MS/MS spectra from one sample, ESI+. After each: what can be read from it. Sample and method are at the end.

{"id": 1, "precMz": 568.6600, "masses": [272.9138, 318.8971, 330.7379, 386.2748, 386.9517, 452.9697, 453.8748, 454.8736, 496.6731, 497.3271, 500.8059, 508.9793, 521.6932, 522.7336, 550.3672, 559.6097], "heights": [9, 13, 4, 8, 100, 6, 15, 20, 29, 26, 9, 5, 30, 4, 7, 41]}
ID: Reads as inorganic or metal-containing ion. Eluted at 2621 s.

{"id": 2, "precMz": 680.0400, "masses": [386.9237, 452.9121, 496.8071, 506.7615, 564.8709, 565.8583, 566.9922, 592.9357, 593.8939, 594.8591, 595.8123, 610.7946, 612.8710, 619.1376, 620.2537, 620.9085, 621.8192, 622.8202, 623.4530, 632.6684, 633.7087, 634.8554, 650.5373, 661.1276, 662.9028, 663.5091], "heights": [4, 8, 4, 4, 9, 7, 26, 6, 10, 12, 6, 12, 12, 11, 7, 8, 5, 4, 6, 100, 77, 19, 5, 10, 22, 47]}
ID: Reads as inorganic or metal-containing ion. Eluted at 2623 s.

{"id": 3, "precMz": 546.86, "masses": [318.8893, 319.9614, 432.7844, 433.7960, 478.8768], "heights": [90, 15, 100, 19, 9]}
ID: Reads as inorganic or metal-containing ion. Eluted at 2625 s.

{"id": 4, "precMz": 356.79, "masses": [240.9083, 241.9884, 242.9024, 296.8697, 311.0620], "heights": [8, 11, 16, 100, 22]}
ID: Reads as inorganic or metal-containing ion. Eluted at 2629 s.

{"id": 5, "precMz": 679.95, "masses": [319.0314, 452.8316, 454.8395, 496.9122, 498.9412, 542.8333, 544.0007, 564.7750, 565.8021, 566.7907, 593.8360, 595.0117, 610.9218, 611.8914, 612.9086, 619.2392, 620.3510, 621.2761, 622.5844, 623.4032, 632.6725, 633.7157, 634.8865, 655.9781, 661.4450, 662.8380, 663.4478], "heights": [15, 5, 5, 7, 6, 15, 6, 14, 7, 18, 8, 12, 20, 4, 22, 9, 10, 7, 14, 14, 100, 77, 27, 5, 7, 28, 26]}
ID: Reads as inorganic or metal-containing ion. Eluted at 2633 s.

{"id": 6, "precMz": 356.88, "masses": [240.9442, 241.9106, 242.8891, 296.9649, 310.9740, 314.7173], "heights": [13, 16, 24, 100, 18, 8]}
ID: Reads as inorganic or metal-containing ion. Eluted at 2635 s.

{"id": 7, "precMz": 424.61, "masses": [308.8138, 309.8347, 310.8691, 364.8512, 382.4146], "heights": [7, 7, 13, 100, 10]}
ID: Reads as inorganic or metal-containing ion. Eluted at 2636 s.

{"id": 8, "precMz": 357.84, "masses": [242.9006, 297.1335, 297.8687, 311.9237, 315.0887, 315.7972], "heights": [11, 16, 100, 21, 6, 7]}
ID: Reads as inorganic or metal-containing ion. Eluted at 2637 s.

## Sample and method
Species: Picocystis sp.
MS platform: LTQ XL
Preparation in this study: Total lipid extracts of phytoplankton cultures analysed by LC-MS on an LTQ XL in positive ion mode.
This injection: method: LTQ XL, positive mode; strain: SENEW1; extract: total lipid extract
Study: Eukaryotic marine phytoplankton cultures total lipid extracts positive mode
Keywords: intact polar lipids, eukaryotic marine phytoplankton, phytoplankton cultures, lipids
MassIVE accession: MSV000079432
